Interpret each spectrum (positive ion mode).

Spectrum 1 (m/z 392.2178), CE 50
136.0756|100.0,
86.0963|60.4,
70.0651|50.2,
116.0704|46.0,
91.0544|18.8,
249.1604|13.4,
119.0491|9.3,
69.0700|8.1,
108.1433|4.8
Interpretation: [M+H]+ of C20H29N3O5; a weak lead is Tyr-Ile-Pro, CCC(C)C(NC(=O)C(N)Cc1ccc(O)cc1)C(=O)N1CCCC1C(=O)O or something close to it. Likely class: Carboxylic acids and derivatives. tR 4.3 min.
Chance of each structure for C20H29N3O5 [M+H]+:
0.25 Tyr-Ile-Pro, CCC(C)C(NC(=O)C(N)Cc1ccc(O)cc1)C(=O)N1CCCC1C(=O)O
0.05 Tyr-Leu-Pro, CC(C)CC(NC(=O)C(N)Cc1ccc(O)cc1)C(=O)N1CCCC1C(=O)O
0.03 Leu-Tyr-Pro, CC(C)CC(N)C(=O)NC(Cc1ccc(O)cc1)C(=O)N1CCCC1C(=O)O
0.03 Ile-Tyr-Pro, CCC(C)C(N)C(=O)NC(Cc1ccc(O)cc1)C(=O)N1CCCC1C(=O)O
0.64 none of these
Assigned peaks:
249.1604: C14H21N2O2+
136.0756: C8H10NO+
119.0491: C8H7O+
116.0704: C5H10NO2+
91.0544: C7H7+
86.0963: C5H12N+
70.0651: C4H8N+
69.0700: C5H9+

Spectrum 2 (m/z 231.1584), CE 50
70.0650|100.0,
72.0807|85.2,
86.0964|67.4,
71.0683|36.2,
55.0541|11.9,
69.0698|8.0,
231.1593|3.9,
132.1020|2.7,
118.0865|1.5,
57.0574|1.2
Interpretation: By mass alone: 86.0964 C5H12N+, 72.0807 C4H10N+, 70.0650 C4H8N+, 69.0698 C5H9+, 55.0541 C4H7+. Commonly read as 86.0964 (leucine or isoleucine immonium), 70.0650 (proline immonium), though other structures fit. The spectrum may be mixed. tR 4.3 min.

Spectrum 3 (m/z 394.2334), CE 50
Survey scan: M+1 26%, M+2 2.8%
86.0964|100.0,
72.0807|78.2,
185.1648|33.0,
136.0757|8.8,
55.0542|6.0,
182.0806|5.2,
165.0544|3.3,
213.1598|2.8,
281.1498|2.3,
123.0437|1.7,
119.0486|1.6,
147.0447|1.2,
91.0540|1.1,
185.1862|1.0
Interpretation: [M+H]+ of C20H31N3O5; a weak lead is Leu-Val-Tyr, CC(C)CC(N)C(=O)NC(C(=O)NC(Cc1ccc(O)cc1)C(=O)O)C(C)C or something close to it. Likely class: Polypeptides. tR 4.4 min.
Chance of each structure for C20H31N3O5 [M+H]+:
0.41 Leu-Val-Tyr, CC(C)CC(N)C(=O)NC(C(=O)NC(Cc1ccc(O)cc1)C(=O)O)C(C)C
0.12 Ile-Val-Tyr, CCC(C)C(N)C(=O)NC(C(=O)NC(Cc1ccc(O)cc1)C(=O)O)C(C)C
0.47 none of these
Assigned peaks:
185.1648: C10H21N2O+
182.0806: C9H12NO3+
136.0757: C8H10NO+
86.0964: C5H12N+
72.0807: C4H10N+
55.0542: C4H7+

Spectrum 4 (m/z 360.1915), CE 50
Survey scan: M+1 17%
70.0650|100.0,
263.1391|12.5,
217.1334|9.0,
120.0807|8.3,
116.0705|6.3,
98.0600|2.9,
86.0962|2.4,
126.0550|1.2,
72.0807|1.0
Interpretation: [M+H]+ of C19H25N3O4; probably Pro-Pro-Phe, O=C(O)C(Cc1ccccc1)NC(=O)C1CCCN1C(=O)C1CCCN1 or a near isomer. Likely class: Polypeptides. tR 4.3 min.
Chance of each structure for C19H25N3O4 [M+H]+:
0.73 Pro-Pro-Phe, O=C(O)C(Cc1ccccc1)NC(=O)C1CCCN1C(=O)C1CCCN1
0.27 none of these
Assigned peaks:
263.1391: C14H19N2O3+ (C5H7NO lost)
217.1334: C13H17N2O+
120.0807: C8H10N+
116.0705: C5H10NO2+
70.0650: C4H8N+

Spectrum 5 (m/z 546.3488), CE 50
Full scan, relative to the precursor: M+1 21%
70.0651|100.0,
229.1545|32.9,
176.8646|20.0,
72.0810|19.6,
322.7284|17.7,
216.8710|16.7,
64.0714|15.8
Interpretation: By mass alone: 72.0810 C4H10N+, 70.0651 C4H8N+. Commonly read as 70.0651 (proline immonium), though other structures fit. tR 4.3 min.

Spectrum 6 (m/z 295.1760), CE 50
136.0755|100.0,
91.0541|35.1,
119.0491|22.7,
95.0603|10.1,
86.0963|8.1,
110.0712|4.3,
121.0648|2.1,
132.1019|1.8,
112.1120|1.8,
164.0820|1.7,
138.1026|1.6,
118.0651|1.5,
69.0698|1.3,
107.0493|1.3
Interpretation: Ion formula probably C14H23N4O3+. The spectrum may be mixed. tR 4.4 min.
Assigned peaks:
136.0755: C8H10NO+
119.0491: C8H7O+
110.0712: C5H8N3+
95.0603: C5H7N2+
91.0541: C7H7+
86.0963: C5H12N+

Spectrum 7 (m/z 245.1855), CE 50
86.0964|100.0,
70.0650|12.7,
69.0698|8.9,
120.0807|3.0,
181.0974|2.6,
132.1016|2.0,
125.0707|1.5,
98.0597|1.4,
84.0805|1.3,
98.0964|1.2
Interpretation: [M+H]+ of C12H24N2O3; a weak lead is H-Leu-Ile-OH, CCC(C)C(NC(=O)C(N)CC(C)C)C(=O)O or something close to it. Likely class: Carboxylic acids and derivatives. tR 4.3 min.
Assigned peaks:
86.0964: C5H12N+
70.0650: C4H8N+
69.0698: C5H9+

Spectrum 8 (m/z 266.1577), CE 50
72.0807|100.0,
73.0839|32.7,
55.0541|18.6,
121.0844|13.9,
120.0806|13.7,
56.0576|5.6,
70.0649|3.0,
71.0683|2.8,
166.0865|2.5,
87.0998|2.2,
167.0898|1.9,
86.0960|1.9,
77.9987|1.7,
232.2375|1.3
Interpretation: [M+H]+ of C14H20N2O3; probably Valylphenylalanine, CC(C)C(N)C(=O)NC(Cc1ccccc1)C(=O)O or a near isomer. What was isolated is the M+1 isotope of that ion. tR 4.3 min.

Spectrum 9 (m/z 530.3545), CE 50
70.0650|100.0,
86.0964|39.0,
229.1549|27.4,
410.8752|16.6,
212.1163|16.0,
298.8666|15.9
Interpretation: By mass alone: 86.0964 C5H12N+, 70.0650 C4H8N+. Commonly read as 86.0964 (leucine or isoleucine immonium), 70.0650 (proline immonium), though other structures fit. tR 4.3 min.

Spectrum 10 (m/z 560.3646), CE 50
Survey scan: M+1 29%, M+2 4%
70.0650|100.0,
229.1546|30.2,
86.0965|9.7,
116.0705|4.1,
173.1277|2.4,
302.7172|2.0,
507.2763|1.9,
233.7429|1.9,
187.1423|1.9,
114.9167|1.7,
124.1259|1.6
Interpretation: By mass alone: 86.0965 C5H12N+, 70.0650 C4H8N+. Commonly read as 70.0650 (proline immonium), though other structures fit. tR 4.3 min.

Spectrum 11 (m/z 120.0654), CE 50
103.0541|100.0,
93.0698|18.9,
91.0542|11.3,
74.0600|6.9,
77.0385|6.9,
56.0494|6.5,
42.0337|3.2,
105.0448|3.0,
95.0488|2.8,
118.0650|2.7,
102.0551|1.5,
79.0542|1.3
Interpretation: The ion is C4H10NO3+. The spectrum may be mixed. tR 4.3 min.

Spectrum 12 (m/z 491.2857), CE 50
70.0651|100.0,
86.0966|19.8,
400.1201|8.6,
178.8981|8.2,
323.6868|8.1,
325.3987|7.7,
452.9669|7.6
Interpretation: C25H39N4O6+; most likely C25H38N4O6 as [M+H]+. No structure assigned. This scan alone may not settle the call. tR 4.4 min.
Chance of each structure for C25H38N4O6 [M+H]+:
0.07 CC(C)CC(NC(=O)C(N)C(C)C)C(=O)N1CCCC1C(=O)NC(Cc1ccc(O)cc1)C(=O)O (in silico)
0.04 CCC(C)C(NC(=O)C(N)C(C)C)C(=O)N1CCCC1C(=O)NC(Cc1ccc(O)cc1)C(=O)O (in silico)
0.89 none of these
Assigned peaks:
86.0966: C5H12N+
70.0651: C4H8N+

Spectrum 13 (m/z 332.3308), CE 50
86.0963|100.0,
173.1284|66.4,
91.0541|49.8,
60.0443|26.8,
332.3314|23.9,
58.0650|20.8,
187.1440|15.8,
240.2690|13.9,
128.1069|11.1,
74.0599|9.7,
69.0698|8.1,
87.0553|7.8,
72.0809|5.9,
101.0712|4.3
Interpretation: [M]+ of C23H42N; probably Benzyl-dimethyl-tetradecylammonium, CCCCCCCCCCCCCC[N+](C)(C)Cc1ccccc1 or a near isomer. The spectrum may be mixed. tR 4.3 min.
Chance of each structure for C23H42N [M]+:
0.79 Benzyl-dimethyl-tetradecylammonium, CCCCCCCCCCCCCC[N+](C)(C)Cc1ccccc1
0.07 benzyl-dodecyl-diethylazanium, CCCCCCCCCCCC[N+](CC)(CC)Cc1ccccc1
0.14 none of these
Assigned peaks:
332.3314: C23H42N+ (precursor)
240.2690: C16H34N+ (C7H8 lost)
91.0541: C7H7+
86.0963: C5H12N+
72.0809: C4H10N+
69.0698: C5H9+
58.0650: C3H8N+

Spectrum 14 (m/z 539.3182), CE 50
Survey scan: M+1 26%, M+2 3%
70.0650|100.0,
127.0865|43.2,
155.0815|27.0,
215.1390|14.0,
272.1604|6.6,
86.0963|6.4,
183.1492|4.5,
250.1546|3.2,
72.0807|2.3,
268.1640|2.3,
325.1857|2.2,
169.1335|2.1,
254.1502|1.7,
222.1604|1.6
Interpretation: [M+H]+ of C25H42N6O7; a weak lead is CCC(C)C(NC(=O)C1CCCN1C(=O)CN)C(=O)NCC(=O)N1CCCC1C(=O)NC(C(=O)O)C(C)C or something close to it. tR 4.4 min.
Chance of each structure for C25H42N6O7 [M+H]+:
0.24 CCC(C)C(NC(=O)C1CCCN1C(=O)CN)C(=O)NCC(=O)N1CCCC1C(=O)NC(C(=O)O)C(C)C
0.05 CC(C)CC(NC(=O)C1CCCN1C(=O)CN)C(=O)NCC(=O)N1CCCC1C(=O)NC(C(=O)O)C(C)C (in silico)
0.71 none of these
Assigned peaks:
272.1604: C12H22N3O4+
215.1390: C10H19N2O3+
183.1492: C10H19N2O+
155.0815: C7H11N2O2+
127.0865: C6H11N2O+
86.0963: C5H12N+
70.0650: C4H8N+

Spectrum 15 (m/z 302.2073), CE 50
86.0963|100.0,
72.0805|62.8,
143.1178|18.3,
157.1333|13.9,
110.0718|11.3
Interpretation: [M+H]+ of C14H27N3O4; a weak lead is Ala-Leu-Val, CC(C)CC(NC(=O)C(C)N)C(=O)NC(C(=O)O)C(C)C or something close to it. tR 4.4 min.
Chance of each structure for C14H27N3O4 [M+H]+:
0.30 Leu-Ala-Val, CC(C)CC(N)C(=O)NC(C)C(=O)NC(C(=O)O)C(C)C
0.14 Ala-Ile-Val, CCC(C)C(NC(=O)C(C)N)C(=O)NC(C(=O)O)C(C)C
0.10 Ala-Val-Ile, CCC(C)C(NC(=O)C(NC(=O)C(C)N)C(C)C)C(=O)O
0.08 Ala-Leu-Val, CC(C)CC(NC(=O)C(C)N)C(=O)NC(C(=O)O)C(C)C
0.07 Ala-Val-Leu, CC(C)CC(NC(=O)C(NC(=O)C(C)N)C(C)C)C(=O)O
0.31 none of these
Assigned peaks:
157.1333: C8H17N2O+
143.1178: C7H15N2O+
110.0718: C5H8N3+
86.0963: C5H12N+
72.0805: C4H10N+

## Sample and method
Source: Escherichia coli
Acquired on: Thermo Orbitrap Exploris 240
Material: culture supernatant
Dose: 4x MIC
Strain: clinical isolate
Time: 4 h
Title: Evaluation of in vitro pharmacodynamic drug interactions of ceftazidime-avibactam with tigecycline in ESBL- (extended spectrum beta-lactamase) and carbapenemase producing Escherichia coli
